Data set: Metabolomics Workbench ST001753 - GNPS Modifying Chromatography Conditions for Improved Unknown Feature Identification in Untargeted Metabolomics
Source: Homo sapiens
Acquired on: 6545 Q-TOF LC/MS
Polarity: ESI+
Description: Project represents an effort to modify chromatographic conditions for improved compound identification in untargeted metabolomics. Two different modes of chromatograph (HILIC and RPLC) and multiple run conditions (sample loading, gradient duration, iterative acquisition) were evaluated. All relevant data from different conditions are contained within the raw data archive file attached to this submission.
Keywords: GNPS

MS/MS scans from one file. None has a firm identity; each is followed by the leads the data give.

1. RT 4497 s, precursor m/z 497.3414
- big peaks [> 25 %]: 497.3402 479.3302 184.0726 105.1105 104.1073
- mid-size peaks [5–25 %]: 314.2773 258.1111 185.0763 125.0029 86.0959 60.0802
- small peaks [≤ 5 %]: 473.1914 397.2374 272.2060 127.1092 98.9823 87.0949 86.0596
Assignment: Mass differences fit H2O to 479.3302. Fragments with one fitting formula: 104.1073 C5H14NO+, 86.0959 C5H12N+, 60.0802 C3H10N+.

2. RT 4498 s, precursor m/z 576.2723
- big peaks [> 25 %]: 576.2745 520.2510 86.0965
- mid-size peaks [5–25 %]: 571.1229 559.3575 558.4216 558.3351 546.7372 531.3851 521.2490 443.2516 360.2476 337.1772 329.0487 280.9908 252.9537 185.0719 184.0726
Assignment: Fragments with one fitting formula: 86.0965 C5H12N+.

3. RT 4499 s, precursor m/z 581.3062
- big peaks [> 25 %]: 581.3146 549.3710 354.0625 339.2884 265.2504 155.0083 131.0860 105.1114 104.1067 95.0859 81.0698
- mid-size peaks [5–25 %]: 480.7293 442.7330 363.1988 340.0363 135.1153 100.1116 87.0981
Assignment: Fragments with one fitting formula: 131.0860 C10H11+, 104.1067 C5H14NO+, 100.1116 C6H14N+, 95.0859 C7H11+, 81.0698 C6H9+.

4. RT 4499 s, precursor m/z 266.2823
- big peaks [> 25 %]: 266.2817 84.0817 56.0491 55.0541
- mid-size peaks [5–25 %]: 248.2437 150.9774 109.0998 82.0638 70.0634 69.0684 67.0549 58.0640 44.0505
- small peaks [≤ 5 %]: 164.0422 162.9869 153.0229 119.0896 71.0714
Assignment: Tentative formulas, best first: C18H36N+ (score 0.49, explains 58%). Fragments with one fitting formula: 58.0640 C3H8N+, 56.0491 C3H6N+, 55.0541 C4H7+, 44.0505 C2H6N+.

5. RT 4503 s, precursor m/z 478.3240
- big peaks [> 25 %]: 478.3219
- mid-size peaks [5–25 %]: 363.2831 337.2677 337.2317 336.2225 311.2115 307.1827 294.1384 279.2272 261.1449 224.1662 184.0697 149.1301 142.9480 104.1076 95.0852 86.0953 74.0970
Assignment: Fragments with one fitting formula: 104.1076 C5H14NO+, 95.0852 C7H11+, 86.0953 C5H12N+, 74.0970 C4H12N+.

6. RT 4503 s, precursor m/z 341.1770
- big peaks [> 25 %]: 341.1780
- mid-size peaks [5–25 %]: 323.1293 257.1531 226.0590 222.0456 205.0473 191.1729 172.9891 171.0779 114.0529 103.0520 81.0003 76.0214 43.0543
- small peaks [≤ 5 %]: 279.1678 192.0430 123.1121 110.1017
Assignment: Fragments with one fitting formula: 43.0543 C3H7+.

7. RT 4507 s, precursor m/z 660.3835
- big peaks [> 25 %]: 660.3836 601.3093
- mid-size peaks [5–25 %]: 602.3175 477.3176 86.0972
- small peaks [≤ 5 %]: 643.4089 631.7204 628.4325 614.3029 570.3328 485.2815 455.3251 335.1508 333.0607 281.0014 220.1262 218.1106 146.9815
Assignment: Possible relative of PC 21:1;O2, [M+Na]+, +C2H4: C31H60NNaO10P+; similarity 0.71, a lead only. Mass differences fit C3H9N to 601.3093. Fragments with one fitting formula: 86.0972 C5H12N+.

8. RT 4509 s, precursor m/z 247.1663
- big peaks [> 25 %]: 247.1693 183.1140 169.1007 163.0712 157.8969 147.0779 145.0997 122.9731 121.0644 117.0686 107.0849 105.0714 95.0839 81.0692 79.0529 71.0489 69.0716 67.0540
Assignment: Fragments with one fitting formula: 107.0849 C8H11+, 67.0540 C5H7+.
